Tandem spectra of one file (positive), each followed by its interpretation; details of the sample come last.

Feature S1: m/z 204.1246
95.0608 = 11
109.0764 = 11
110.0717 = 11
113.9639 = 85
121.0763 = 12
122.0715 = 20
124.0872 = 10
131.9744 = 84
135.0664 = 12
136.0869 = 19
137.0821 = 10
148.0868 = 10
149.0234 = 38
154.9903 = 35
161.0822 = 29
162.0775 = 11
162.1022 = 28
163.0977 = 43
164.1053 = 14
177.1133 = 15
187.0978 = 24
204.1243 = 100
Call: Best ion formula, uncertain: C10H14N5+. The call may need more than this one scan. Confidence 0.77. Eluted at 12.7 min.
Annotated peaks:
204.1243 C10H14N5+ precursor
187.0978 C10H11N4+ (loss of NH3)
164.1053 C8H12N4+•
163.0977 C8H11N4+ (loss of C2H3N)
162.1022 C9H12N3+ (loss of CH2N2)
162.0775 C7H8N5+ (loss of C3H6)
161.0822 C8H9N4+ (loss of C2H5N)
148.0868 C8H10N3+ (loss of C2H4N2)
137.0821 C6H9N4+ (loss of C4H5N)
136.0869 C7H10N3+ (loss of C3H4N2)
135.0664 C6H7N4+ (loss of C4H7N)
124.0872 C6H10N3+ (loss of C4H4N2)
122.0715 C6H8N3+ (loss of C4H6N2)
121.0763 C7H9N2+ (loss of C3H5N3)
110.0717 C5H8N3+ (loss of C5H6N2)
109.0764 C6H9N2+ (loss of C4H5N3)
95.0608 C5H7N2+ (loss of C5H7N3)

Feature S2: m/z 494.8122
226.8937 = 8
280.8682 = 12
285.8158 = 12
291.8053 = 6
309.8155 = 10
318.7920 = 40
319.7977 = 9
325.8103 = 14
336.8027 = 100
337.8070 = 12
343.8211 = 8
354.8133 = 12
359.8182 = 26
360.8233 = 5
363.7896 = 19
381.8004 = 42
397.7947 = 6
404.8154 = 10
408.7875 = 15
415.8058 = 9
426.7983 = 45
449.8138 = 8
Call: Likely inorganic or metal-containing ion. Confidence 0.80. Eluted at 12.7 min.

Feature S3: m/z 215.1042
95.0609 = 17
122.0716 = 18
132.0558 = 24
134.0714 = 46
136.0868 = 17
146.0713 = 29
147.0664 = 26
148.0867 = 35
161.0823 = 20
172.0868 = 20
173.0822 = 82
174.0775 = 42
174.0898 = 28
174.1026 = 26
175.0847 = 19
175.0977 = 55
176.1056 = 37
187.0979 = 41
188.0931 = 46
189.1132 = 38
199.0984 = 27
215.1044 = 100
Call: Best ion formula, uncertain: C10H11N6+. The call may need more than this one scan. Confidence 0.84. Eluted at 12.7 min.
Annotated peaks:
215.1044 C10H11N6+ precursor
188.0931 C9H10N5+ (loss of HCN)
175.0977 C9H11N4+ (loss of CN2)
174.0898 C9H10N4+•
174.0775 C8H8N5+ (loss of C2H3N)
173.0822 C9H9N4+ (loss of CH2N2)
161.0823 C8H9N4+ (loss of C2H2N2)
148.0867 C8H10N3+ (loss of C2HN3)
147.0664 C7H7N4+ (loss of C3H4N2)
146.0713 C8H8N3+ (loss of C2H3N3)
134.0714 C7H8N3+ (loss of C3H3N3)
132.0558 C7H6N3+ (loss of C3H5N3)
122.0716 C6H8N3+ (loss of C4H3N3)
95.0609 C5H7N2+ (loss of C5H4N4)

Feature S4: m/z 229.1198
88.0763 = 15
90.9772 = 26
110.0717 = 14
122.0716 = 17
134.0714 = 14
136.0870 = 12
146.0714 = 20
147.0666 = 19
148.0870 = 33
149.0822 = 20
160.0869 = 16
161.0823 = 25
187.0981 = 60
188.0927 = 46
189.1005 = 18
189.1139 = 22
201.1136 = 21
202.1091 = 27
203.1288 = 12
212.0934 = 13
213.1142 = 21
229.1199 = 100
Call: Best ion formula, uncertain: C11H13N6+. The call may need more than this one scan. Confidence 0.74. Eluted at 12.7 min.
Annotated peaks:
229.1199 C11H13N6+ precursor
212.0934 C11H10N5+ (loss of NH3)
202.1091 C10H12N5+ (loss of HCN)
189.1139 C10H13N4+ (loss of CN2)
188.0927 C9H10N5+ (loss of C2H3N)
187.0981 C10H11N4+ (loss of CH2N2)
161.0823 C8H9N4+ (loss of C3H4N2)
160.0869 C9H10N3+ (loss of C2H3N3)
149.0822 C7H9N4+ (loss of C4H4N2)
148.0870 C8H10N3+ (loss of C3H3N3)
147.0666 C7H7N4+ (loss of C4H6N2)
146.0714 C8H8N3+ (loss of C3H5N3)
136.0870 C7H10N3+ (loss of C4H3N3)
134.0714 C7H8N3+ (loss of C4H5N3)
122.0716 C6H8N3+ (loss of C5H5N3)
110.0717 C5H8N3+ (loss of C6H5N3)

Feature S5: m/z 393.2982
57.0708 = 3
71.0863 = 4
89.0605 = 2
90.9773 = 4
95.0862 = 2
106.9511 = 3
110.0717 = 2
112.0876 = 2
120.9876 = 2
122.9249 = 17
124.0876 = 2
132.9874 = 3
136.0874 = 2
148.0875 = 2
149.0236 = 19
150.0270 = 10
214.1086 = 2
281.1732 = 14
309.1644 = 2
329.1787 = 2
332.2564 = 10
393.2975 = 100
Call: Best ion formula, uncertain: C22H42NaO4+. Eluted at 12.7 min.

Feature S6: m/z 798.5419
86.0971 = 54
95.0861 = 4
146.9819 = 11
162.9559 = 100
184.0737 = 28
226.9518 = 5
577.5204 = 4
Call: Tentatively the lipid PC 34:1 (C42H82NO8P, [M+K]+). Confidence 0.53. Eluted at 12.7 min.
Annotated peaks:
577.5204 C37H69O4+
226.9518 C6H5KO5P+
162.9559 C2H5KO4P+
95.0861 C7H11+
86.0971 C5H12N+

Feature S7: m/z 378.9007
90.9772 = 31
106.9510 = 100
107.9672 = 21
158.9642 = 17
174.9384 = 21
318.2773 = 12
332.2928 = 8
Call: Likely salt cluster ion: C5H5O10Na5K+. Confidence 0.71. Eluted at 12.8 min.

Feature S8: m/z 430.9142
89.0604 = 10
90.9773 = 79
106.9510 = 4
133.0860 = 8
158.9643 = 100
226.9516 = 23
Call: Likely salt cluster ion: C6H6O12Na7+. Confidence 0.84. Eluted at 12.8 min.

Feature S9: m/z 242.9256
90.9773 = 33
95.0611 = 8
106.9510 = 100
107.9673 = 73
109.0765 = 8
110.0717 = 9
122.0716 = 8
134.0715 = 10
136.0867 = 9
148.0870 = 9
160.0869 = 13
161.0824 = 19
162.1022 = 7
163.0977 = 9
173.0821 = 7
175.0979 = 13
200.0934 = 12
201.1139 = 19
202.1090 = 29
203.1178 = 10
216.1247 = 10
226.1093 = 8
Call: No confident match or formula. Eluted at 12.8 min.

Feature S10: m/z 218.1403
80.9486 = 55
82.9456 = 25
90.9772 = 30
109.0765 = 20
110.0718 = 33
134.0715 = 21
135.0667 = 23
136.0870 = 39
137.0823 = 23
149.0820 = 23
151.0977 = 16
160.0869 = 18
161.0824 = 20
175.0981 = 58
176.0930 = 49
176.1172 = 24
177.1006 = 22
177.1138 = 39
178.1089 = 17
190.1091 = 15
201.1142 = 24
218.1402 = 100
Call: Best ion formula, uncertain: C11H16N5+. Confidence 0.56. Eluted at 12.8 min.
Annotated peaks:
218.1402 C11H16N5+ precursor
201.1142 C11H13N4+ (loss of NH3)
190.1091 C9H12N5+ (loss of C2H4)
178.1089 C8H12N5+ (loss of C3H4)
177.1006 C8H11N5+•
176.0930 C8H10N5+ (loss of C3H6)
175.0981 C9H11N4+ (loss of C2H5N)
161.0824 C8H9N4+ (loss of C3H7N)
160.0869 C9H10N3+ (loss of C2H6N2)
151.0977 C7H11N4+ (loss of C4H5N)
149.0820 C7H9N4+ (loss of C4H7N)
137.0823 C6H9N4+ (loss of C5H7N)
136.0870 C7H10N3+ (loss of C4H6N2)
135.0667 C6H7N4+ (loss of C5H9N)
134.0715 C7H8N3+ (loss of C4H8N2)
110.0718 C5H8N3+ (loss of C6H8N2)
109.0765 C6H9N2+ (loss of C5H7N3)

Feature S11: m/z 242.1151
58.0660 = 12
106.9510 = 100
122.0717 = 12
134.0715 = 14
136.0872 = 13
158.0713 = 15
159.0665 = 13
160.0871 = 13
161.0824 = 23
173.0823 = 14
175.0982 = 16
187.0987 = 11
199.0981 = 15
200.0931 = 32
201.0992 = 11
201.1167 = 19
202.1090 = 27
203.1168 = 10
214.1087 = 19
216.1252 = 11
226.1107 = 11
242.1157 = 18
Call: Low-mass fragments fit 136.0872 C7H10N3+, 134.0715 C7H8N3+, 122.0717 C6H8N3+. Eluted at 12.8 min.

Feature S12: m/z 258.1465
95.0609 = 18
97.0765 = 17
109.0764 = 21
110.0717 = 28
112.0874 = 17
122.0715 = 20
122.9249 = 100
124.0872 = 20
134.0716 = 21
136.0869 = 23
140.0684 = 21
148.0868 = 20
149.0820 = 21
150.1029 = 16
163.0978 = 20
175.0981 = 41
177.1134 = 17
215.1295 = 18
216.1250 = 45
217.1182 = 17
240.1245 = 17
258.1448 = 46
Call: Low-mass fragments fit 150.1029 C8H12N3+, 136.0869 C7H10N3+, 124.0872 C6H10N3+, 122.0715 C6H8N3+, 112.0874 C5H10N3+, 110.0717 C5H8N3+, 109.0764 C6H9N2+, 97.0765 C5H9N2+, 95.0609 C5H7N2+. Often a marker: 110.0717 (histidine immonium); isomers are possible. Eluted at 12.8 min.

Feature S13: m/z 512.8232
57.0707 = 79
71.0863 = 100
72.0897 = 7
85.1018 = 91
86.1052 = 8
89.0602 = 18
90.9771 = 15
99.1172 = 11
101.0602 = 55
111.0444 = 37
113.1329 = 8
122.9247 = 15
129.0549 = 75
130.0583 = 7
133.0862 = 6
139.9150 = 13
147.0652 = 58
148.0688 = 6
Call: Low-mass fragments fit 133.0862 C6H13O3+, 129.0549 C6H9O3+, 113.1329 C8H17+, 111.0444 C6H7O2+, 101.0602 C5H9O2+, 99.1172 C7H15+, 89.0602 C4H9O2+, 85.1018 C6H13+, 71.0863 C5H11+. Often a marker: 89.0602 (polyethylene glycol unit); isomers are possible. Eluted at 12.9 min.

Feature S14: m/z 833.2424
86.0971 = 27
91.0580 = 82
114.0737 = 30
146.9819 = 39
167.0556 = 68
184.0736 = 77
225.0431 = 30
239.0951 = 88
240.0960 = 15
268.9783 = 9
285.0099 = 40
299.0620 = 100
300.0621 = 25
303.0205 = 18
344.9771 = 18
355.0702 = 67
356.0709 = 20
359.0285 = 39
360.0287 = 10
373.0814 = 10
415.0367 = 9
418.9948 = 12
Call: Likely siloxane background ion. Confidence 0.95. Eluted at 12.9 min.

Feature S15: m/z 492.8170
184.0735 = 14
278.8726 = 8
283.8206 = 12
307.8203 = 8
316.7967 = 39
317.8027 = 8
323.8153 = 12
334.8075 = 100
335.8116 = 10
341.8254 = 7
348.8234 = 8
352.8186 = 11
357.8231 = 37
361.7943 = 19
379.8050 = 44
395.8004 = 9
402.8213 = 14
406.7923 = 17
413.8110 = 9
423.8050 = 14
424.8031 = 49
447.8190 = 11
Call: Likely inorganic or metal-containing ion. Confidence 0.80. Eluted at 12.9 min.

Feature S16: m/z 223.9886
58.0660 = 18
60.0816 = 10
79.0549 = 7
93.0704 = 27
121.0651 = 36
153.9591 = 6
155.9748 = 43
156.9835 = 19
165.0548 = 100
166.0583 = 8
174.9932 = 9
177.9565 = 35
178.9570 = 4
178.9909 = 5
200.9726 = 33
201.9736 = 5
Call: Likely inorganic or metal-containing ion. This scan alone may not settle the call. Confidence 0.78. Eluted at 12.9 min.

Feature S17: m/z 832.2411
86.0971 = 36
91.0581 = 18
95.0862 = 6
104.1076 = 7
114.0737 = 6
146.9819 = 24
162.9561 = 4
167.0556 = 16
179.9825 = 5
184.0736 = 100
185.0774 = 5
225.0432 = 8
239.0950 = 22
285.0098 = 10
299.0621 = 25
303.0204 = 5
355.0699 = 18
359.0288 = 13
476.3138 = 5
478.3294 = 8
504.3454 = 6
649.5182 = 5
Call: Likely siloxane background ion. Confidence 0.95. Eluted at 12.9 min.

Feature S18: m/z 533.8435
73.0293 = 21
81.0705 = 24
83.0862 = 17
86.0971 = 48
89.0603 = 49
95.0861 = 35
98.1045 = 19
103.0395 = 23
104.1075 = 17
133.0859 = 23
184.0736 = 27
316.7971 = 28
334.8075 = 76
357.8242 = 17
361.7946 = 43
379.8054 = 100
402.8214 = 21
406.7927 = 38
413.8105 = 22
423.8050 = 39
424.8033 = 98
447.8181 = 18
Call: Low-mass fragments fit 104.1075 C5H14NO+, 103.0395 C4H7O3+, 95.0861 C7H11+, 89.0603 C4H9O2+, 86.0971 C5H12N+, 83.0862 C6H11+, 81.0705 C6H9+. Often a marker: 104.1075 (choline), 89.0603 (polyethylene glycol unit); isomers are possible. Eluted at 12.9 min.

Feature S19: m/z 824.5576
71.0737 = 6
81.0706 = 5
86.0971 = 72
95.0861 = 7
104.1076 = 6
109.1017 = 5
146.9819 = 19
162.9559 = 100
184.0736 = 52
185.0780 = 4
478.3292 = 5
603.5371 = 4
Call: Low-mass fragments fit 104.1076 C5H14NO+, 95.0861 C7H11+, 86.0971 C5H12N+. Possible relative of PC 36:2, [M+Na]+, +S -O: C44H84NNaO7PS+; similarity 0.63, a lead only. Eluted at 12.9 min.

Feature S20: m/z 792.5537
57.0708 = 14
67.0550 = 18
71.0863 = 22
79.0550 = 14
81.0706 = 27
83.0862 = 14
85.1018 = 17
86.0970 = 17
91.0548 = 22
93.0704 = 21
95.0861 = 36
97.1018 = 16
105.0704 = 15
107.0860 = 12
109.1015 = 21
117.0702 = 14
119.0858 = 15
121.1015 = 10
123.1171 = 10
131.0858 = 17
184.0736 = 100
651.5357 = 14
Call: Best ion formula, uncertain: C45H79NO8P+. Confidence 0.85. Eluted at 12.9 min.
Annotated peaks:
651.5357 C43H71O4+ (loss of C2H8NO4P)
184.0736 C5H15NO4P+
131.0858 C10H11+
123.1171 C9H15+
121.1015 C9H13+
119.0858 C9H11+
117.0702 C9H9+
109.1015 C8H13+
107.0860 C8H11+
105.0704 C8H9+
97.1018 C7H13+
95.0861 C7H11+
93.0704 C7H9+
91.0548 C7H7+
86.0970 C5H12N+
85.1018 C6H13+
83.0862 C6H11+
81.0706 C6H9+
79.0550 C6H7+
71.0863 C5H11+
67.0550 C5H7+
57.0708 C4H9+

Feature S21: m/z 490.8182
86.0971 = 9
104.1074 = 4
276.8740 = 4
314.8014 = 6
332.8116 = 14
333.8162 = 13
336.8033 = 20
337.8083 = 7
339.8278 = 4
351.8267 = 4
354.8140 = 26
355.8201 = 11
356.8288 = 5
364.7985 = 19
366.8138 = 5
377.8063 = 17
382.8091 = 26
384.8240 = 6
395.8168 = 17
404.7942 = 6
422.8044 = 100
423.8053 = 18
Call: Likely inorganic or metal-containing ion. Confidence 0.80. Eluted at 12.9 min.

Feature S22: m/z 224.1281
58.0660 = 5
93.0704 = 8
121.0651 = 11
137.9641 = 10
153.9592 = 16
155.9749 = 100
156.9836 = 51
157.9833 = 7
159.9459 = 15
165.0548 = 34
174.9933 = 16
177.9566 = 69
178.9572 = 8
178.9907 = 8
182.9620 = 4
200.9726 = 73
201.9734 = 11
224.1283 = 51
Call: Best ion formula, uncertain: C12H18NO3+. This scan alone may not settle the call. Some main peaks are unassigned, so the spectrum may be mixed. Eluted at 12.9 min.

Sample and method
Sample origin: Mus musculus
MS platform: Q Exactive Plus
Run details: treatment: acetamiprid; material: cells; strain: Neuro-2a
Project: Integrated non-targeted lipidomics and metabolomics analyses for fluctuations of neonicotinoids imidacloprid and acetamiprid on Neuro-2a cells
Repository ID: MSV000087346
